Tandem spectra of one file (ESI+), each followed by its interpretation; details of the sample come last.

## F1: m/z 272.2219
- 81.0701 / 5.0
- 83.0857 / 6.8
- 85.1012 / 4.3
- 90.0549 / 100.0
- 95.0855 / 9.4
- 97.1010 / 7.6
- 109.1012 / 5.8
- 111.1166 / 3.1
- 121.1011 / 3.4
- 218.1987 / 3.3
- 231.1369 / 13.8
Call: [M+H]+ of C15H29NO3; probably 2-(dodecanoylamino)propanoic acid, CCCCCCCCCCCC(=O)NC(C)C(=O)O or a near isomer. Likely class: Carboxylic acids and derivatives. RT = 10.3 min.
Chance of each structure for C15H29NO3 [M+H]+: 0.39 2-(dodecanoylamino)propanoic acid, CCCCCCCCCCCC(=O)NC(C)C(=O)O; 0.17 N-Dodecanoyl-N-methylglycine, CCCCCCCCCCCC(=O)N(C)CC(=O)O; 0.44 something else

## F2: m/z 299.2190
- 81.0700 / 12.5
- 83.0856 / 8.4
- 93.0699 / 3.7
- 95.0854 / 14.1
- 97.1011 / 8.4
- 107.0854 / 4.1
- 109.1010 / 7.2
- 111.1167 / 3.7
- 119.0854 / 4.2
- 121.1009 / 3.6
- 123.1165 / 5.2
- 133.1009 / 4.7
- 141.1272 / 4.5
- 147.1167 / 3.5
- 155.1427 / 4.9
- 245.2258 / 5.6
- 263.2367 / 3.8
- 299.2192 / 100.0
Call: C15H32NaO4+; most likely C15H32O4 as [M+Na]+. No structure assigned. Another ion of the same compound would help confirm this. RT = 10.0 min

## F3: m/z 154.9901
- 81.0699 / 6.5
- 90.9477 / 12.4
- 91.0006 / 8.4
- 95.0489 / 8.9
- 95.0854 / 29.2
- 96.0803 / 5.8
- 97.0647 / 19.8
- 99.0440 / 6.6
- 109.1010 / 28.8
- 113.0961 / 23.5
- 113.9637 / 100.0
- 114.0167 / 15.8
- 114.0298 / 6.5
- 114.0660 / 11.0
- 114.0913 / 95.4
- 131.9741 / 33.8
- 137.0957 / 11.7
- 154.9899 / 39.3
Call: Reads as iron adduct ion (FeC4H7N2O+). RT = 10.1 min

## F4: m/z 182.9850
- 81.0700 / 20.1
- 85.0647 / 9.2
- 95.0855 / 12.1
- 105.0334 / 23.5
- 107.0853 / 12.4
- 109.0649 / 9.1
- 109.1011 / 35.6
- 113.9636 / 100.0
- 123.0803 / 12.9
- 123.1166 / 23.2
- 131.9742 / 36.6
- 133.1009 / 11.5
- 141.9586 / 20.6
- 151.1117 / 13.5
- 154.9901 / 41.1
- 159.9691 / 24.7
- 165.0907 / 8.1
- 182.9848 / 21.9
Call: Reads as iron adduct ion (FeC5H7N2O2+). A better scan would help confirm this. RT = 9.8 min

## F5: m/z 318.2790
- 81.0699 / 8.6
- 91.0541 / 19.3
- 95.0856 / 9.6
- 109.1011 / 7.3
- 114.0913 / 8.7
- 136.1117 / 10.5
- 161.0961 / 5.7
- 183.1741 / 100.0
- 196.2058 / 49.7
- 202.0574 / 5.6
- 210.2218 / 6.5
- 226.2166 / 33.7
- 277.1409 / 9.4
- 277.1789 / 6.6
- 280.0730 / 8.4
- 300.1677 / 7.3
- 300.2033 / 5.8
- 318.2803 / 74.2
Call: Ion formula probably C21H36NO+. The call may need more than this one scan. RT = 9.5 min

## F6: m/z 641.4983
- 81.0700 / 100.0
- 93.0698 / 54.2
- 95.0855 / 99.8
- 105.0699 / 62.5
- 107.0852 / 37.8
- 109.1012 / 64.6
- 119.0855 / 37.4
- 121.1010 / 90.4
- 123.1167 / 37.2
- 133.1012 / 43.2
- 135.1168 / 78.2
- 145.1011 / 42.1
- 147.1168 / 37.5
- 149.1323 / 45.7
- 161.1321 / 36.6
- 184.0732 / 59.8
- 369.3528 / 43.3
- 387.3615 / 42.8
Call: Low-mass fragments fit 149.1323 C11H17+, 135.1168 C10H15+, 121.1010 C9H13+, 109.1012 C8H13+, 105.0699 C8H9+, 95.0855 C7H11+, 93.0698 C7H9+, 81.0700 C6H9+. Tentative formulas, best first: C37H69O8+ 0.88. If right, neutral C37H68O8, [M+H]+. RT = 10.0 min

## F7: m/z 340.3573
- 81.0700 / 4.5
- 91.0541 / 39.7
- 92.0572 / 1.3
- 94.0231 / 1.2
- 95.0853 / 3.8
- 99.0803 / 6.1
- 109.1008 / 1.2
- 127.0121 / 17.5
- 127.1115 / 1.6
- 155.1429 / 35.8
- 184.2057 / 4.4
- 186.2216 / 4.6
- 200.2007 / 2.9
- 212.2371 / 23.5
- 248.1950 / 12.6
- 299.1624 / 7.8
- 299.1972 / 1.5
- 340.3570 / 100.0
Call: The ion is C22H46NO+. A better scan would help confirm this. RT = 10.3 min

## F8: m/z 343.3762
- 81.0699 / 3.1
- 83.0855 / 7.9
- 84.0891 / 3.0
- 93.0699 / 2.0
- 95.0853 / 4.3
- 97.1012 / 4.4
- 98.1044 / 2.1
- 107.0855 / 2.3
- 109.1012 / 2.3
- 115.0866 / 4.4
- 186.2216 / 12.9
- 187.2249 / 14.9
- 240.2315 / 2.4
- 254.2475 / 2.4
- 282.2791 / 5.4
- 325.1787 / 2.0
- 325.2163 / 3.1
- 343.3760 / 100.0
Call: Low-mass fragments fit 115.0866 C5H11N2O+, 109.1012 C8H13+, 107.0855 C8H11+, 97.1012 C7H13+, 95.0853 C7H11+, 93.0699 C7H9+, 83.0855 C6H11+, 81.0699 C6H9+. RT = 10.2 min

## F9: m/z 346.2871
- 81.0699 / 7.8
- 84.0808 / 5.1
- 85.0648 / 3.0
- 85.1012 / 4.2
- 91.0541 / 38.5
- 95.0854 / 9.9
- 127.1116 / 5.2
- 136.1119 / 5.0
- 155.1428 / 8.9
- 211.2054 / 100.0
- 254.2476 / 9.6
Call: Low-mass fragments fit 155.1428 C10H19O+, 127.1116 C8H15O+, 95.0854 C7H11+, 91.0541 C7H7+, 84.0808 C5H10N+, 81.0699 C6H9+. Tentative formulas, best first: C20H41ClNO+ 0.09. RT = 9.9 min

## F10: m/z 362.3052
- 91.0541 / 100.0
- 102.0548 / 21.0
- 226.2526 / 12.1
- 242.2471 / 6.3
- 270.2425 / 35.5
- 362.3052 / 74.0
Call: Tentatively C[N+](C)(CCCCCCCCCCCCCC(=O)O)Cc1ccccc1 or a related isomer (C23H40NO2, [M]+). RT = 10.0 min.
Chance of each structure for C23H40NO2 [M]+: 0.53 C[N+](C)(CCCCCCCCCCCCCC(=O)O)Cc1ccccc1; 0.03 Benzyl-(1-ethoxycarbonyl-undecyl)-dimethyl-ammonium, CCCCCCCCCCC(C(=O)OCC)[N+](C)(C)Cc1ccccc1; 0.44 something else

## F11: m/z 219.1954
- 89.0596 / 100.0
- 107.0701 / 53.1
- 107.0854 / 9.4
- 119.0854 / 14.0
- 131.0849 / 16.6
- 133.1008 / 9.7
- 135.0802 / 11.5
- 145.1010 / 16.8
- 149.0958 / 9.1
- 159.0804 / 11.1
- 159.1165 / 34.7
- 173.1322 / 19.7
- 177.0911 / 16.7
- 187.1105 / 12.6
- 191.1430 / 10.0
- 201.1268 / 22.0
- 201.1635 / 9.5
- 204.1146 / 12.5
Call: C12H27O3+; most likely C12H26O3 as [M+H]+. No structure assigned. RT = 9.5 min

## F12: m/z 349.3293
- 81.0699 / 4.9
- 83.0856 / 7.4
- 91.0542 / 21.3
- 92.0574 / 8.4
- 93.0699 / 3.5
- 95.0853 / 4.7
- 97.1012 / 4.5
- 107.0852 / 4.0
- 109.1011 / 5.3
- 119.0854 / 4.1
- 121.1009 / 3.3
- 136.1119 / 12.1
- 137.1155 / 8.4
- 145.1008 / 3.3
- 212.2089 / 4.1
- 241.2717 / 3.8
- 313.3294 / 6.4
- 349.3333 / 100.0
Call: The ion is C23H42NO+. Likely class: Benzene and substituted derivatives. The selected precursor is its M+1 isotope peak. RT = 9.9 min

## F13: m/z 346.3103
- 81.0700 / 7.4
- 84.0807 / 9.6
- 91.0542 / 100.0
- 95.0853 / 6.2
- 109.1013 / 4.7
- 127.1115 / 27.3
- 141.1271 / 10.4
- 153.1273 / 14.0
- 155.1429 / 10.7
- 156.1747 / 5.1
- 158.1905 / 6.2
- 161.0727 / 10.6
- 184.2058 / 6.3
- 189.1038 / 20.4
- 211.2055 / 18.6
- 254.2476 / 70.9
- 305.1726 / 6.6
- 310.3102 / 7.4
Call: Low-mass fragments fit 155.1429 C10H19O+, 153.1273 C10H17O+, 141.1271 C9H17O+, 127.1115 C8H15O+, 95.0853 C7H11+, 91.0542 C7H7+, 84.0807 C5H10N+, 81.0700 C6H9+. Tentative formulas, best first: C23H40NO+ 0.81. If right, neutral C23H39NO, [M+H]+. RT = 9.8 min

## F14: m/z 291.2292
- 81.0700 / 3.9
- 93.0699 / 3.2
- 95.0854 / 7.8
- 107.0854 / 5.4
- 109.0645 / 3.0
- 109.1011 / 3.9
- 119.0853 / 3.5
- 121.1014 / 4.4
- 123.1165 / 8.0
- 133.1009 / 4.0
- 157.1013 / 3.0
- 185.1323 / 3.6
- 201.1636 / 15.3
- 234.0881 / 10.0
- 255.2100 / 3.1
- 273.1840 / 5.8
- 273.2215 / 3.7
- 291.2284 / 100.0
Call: The ion is C17H32NaO2+. Another ion of the same compound would help confirm this. RT = 10.5 min

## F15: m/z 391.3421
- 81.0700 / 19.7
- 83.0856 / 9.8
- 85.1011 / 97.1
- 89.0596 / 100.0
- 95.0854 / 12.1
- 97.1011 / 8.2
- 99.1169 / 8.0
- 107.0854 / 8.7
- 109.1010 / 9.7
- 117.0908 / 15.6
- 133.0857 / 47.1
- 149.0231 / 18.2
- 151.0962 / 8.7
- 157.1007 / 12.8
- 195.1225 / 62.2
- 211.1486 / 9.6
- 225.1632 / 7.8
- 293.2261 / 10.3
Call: Tentatively 2-[2-[2-(2-tetradecoxyethoxy)ethoxy]ethoxy]ethanol, CCCCCCCCCCCCCCOCCOCCOCCOCCO or a related isomer (C22H46O5, [M+H]+). Likely class: Organooxygen compounds. RT = 11.3 min.
Chance of each structure for C22H46O5 [M+H]+: 0.37 2-[2-[2-(2-tetradecoxyethoxy)ethoxy]ethoxy]ethanol, CCCCCCCCCCCCCCOCCOCCOCCOCCO; 0.63 something else

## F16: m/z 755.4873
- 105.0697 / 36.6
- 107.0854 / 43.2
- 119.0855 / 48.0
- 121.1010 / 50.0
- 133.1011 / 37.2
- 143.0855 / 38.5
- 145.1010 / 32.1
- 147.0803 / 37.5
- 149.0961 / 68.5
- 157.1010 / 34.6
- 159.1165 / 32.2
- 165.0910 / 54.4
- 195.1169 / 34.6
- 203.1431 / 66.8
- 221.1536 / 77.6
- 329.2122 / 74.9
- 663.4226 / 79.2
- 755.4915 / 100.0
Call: Low-mass fragments fit 165.0910 C10H13O2+, 149.0961 C10H13O+, 143.0855 C11H11+, 133.1011 C10H13+, 121.1010 C9H13+, 119.0855 C9H11+, 107.0854 C8H11+, 105.0697 C8H9+. RT = 10.7 min

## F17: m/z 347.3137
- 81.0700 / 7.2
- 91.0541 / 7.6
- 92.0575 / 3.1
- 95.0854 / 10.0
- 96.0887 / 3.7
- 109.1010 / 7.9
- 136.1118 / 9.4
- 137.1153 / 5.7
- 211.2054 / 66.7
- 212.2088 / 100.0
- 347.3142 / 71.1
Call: Ion formula probably C23H40NO+. The selected precursor is its M+1 isotope peak. RT = 10.1 min

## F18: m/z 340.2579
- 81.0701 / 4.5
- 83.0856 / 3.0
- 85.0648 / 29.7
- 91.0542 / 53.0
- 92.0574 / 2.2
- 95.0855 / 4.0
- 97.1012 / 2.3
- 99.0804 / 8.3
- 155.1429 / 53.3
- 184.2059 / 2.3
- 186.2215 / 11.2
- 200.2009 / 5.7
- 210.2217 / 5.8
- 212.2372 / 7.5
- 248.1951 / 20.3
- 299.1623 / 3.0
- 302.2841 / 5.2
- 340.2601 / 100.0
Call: Ion formula probably C21H37ClN+. The selected precursor is its M+2 isotope peak. RT = 10.1 min

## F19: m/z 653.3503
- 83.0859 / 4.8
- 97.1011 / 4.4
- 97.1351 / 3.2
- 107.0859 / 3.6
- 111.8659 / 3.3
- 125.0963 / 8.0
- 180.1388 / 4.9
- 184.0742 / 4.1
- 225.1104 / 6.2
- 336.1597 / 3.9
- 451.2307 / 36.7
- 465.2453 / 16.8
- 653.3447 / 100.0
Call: Low-mass fragments fit 125.0963 C8H13O+, 107.0859 C8H11+, 97.1011 C7H13+, 83.0859 C6H11+. RT = 10.8 min

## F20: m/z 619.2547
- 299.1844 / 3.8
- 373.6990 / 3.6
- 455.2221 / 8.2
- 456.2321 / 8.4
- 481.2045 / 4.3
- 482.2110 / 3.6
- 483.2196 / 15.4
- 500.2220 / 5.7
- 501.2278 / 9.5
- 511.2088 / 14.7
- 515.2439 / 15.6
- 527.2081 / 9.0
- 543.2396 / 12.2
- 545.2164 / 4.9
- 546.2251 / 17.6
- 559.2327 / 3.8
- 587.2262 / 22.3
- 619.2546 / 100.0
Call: Losses from the precursor: C2H4O2 to 559.2327. C36H35N4O6+; most likely C36H34N4O6 as [M+H]+. No structure assigned. Likely class: Tetrapyrroles and derivatives. RT = 11.4 min

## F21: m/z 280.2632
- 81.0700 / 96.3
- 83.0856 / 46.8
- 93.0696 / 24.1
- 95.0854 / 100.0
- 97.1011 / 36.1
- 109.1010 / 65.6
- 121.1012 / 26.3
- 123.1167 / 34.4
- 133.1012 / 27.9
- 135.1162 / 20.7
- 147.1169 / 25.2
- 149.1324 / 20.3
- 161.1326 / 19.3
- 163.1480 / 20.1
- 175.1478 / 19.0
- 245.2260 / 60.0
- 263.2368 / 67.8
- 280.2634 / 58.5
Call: Losses from the precursor: NH3 to 263.2368, H2O + NH3 to 245.2260. Likely the lipid FA 18:2 amide (C18H33NO, [M+H]+). RT = 10.9 min

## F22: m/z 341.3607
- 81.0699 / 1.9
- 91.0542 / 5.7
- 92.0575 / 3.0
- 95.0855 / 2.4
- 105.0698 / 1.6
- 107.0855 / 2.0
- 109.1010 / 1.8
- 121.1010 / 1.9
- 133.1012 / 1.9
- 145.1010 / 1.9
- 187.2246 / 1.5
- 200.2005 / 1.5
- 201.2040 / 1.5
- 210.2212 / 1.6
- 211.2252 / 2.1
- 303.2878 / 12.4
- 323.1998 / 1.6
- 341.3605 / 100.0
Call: Low-mass fragments fit 133.1012 C10H13+, 121.1010 C9H13+, 109.1010 C8H13+, 107.0855 C8H11+, 105.0698 C8H9+, 95.0855 C7H11+, 91.0542 C7H7+, 81.0699 C6H9+. RT = 9.9 min

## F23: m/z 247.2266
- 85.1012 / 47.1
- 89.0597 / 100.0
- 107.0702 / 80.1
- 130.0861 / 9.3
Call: Tentatively 2-(2-decoxyethoxy)ethanol, CCCCCCCCCCOCCOCCO or a related isomer (C14H30O3, [M+H]+). Likely class: Organooxygen compounds. RT = 10.4 min.
Chance of each structure for C14H30O3 [M+H]+: 0.60 2-(2-decoxyethoxy)ethanol, CCCCCCCCCCOCCOCCO; 0.05 2-[2-(8-methylnonoxy)ethoxy]ethanol, CC(C)CCCCCCCOCCOCCO; 0.35 something else

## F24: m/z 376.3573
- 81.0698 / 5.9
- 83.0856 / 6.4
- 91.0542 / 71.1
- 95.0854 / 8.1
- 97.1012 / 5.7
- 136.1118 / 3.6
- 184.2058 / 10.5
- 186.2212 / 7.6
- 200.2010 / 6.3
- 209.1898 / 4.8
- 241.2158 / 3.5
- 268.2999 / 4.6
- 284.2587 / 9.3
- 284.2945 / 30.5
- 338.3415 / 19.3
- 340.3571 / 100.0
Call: The ion is C25H46NO+. RT = 9.9 min

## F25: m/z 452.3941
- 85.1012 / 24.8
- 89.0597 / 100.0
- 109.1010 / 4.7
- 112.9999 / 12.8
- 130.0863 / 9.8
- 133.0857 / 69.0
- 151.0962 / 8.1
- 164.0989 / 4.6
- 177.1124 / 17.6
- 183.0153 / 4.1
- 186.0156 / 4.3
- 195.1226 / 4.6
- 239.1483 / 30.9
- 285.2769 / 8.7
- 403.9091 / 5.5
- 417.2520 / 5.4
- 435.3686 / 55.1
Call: [M+NH4]+ of C24H50O6; probably CCCCCCCCCCCCCCOCCOCCOCCOCCOCCO or a near isomer. Likely class: Organooxygen compounds. RT = 11.4 min.
Chance of each structure for C24H50O6 [M+NH4]+: 0.71 CCCCCCCCCCCCCCOCCOCCOCCOCCOCCO; 0.29 something else

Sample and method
Source given for the study: environmental samples
Mass spectrometer: Q Exactive
Preparation in this study: PPL solid-phase extraction of seawater DOM acidified to different pH; non-targeted LC-MS/MS on Q Exactive.
Material: seawater dissolved organic matter
Extract: PPL solid-phase extraction at pH 5
Treatment: sample pH 5 before extraction
Setting: coastal pier, seawater
Project: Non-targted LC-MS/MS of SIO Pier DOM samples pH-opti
